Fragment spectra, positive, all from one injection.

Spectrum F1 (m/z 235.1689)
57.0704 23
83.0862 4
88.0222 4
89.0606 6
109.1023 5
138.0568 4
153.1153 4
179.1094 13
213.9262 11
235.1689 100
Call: Tentatively 3,5-Ditert-butyl-4-hydroxybenzaldehyde, CC(C)(C)c1cc(C=O)cc(C(C)(C)C)c1O or a related isomer (C15H22O2, [M+H]+). Observed at 207 s.

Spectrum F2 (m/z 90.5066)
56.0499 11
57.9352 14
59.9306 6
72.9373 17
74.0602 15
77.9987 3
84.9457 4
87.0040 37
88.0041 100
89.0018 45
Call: No confident formula. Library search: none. Observed at 467 s.

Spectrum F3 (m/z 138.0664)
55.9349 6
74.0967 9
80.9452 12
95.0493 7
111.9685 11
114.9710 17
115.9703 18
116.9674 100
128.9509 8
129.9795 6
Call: Best ion formula, uncertain: C6H8N3O+. The call may need more than this one scan. Some main peaks are unassigned, so the spectrum may be mixed. Observed at 39 s.

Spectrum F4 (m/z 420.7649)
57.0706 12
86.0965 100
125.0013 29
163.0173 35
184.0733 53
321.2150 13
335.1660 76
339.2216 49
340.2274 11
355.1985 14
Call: Small ions: 86.0965 C5H12N+. No confident formula. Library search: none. Observed at 259 s.

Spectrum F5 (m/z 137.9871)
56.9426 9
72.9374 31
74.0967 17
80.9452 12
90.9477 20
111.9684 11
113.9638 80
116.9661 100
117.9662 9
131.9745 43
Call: Likely inorganic or metal-containing ion. Observed at 50 s.

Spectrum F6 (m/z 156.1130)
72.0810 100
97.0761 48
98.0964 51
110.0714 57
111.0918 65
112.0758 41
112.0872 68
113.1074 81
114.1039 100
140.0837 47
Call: The ion is C7H14N3O+. Observed at 191 s.
Peak assignments: 113.1074 = C6H13N2+ (loss of HNCO) | 112.0872 = C5H10N3+ (loss of C2H4O) | 112.0758 = C6H10NO+ (loss of CH4N2) | 111.0918 = C6H11N2+ (loss of CH3NO) | 110.0714 = C5H8N3+ (loss of C2H6O) | 98.0964 = C6H12N+ (loss of CH2N2O) | 97.0761 = C5H9N2+ (loss of C2H5NO) | 72.0810 = C4H10N+ (loss of C3H4N2O)

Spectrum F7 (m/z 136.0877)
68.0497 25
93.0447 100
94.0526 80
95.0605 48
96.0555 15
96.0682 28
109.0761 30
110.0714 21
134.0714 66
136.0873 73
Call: Mass differences fit HCN to 109.0761. Small ions: 134.0714 C7H8N3+, 110.0714 C5H8N3+, 109.0761 C6H9N2+, 96.0555 C4H6N3+, 95.0605 C5H7N2+, 93.0447 C5H5N2+, 68.0497 C4H6N+. No confident formula. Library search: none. Observed at 462 s.

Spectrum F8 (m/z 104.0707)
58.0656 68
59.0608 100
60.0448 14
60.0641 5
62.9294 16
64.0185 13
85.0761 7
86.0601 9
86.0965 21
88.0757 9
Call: C4H10NO2+; most likely C4H9NO2 as [M+H]+. No structure assigned. Some main peaks are unassigned, so the spectrum may be mixed. Observed at 298 s.

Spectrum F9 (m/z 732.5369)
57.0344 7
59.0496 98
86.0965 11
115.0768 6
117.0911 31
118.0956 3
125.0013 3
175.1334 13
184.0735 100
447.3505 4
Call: Small ions: 117.0911 C6H13O2+, 86.0965 C5H12N+, 59.0496 C3H7O+. No confident formula. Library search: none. Observed at 200 s.

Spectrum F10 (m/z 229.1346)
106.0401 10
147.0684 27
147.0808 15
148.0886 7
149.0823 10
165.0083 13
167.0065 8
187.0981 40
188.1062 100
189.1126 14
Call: No confident formula. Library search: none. Observed at 455 s.

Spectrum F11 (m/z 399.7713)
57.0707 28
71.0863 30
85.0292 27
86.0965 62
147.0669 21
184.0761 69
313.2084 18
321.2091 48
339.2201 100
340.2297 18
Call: Small ions: 147.0669 C7H7N4+, 86.0965 C5H12N+. No confident formula. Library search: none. Observed at 233 s.

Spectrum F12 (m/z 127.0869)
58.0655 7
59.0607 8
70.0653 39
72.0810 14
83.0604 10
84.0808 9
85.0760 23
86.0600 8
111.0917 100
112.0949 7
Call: The ion is C6H11N2O+. Observed at 289 s.

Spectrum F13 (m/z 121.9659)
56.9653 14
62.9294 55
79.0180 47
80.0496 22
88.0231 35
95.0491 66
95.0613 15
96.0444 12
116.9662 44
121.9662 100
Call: No confident formula. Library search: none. Observed at 527 s.

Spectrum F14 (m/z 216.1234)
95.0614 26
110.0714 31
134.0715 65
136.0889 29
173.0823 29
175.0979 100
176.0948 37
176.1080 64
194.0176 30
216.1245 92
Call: Small ions: 173.0823 C9H9N4+, 134.0715 C7H8N3+, 110.0714 C5H8N3+. No confident formula. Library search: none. Observed at 464 s.

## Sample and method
MS platform: Q-Exactive
Study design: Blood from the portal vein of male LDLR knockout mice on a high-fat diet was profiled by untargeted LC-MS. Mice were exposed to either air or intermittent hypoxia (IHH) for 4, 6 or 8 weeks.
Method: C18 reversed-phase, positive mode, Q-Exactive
Run type: blank
Project: Mouse Blood Metabolites
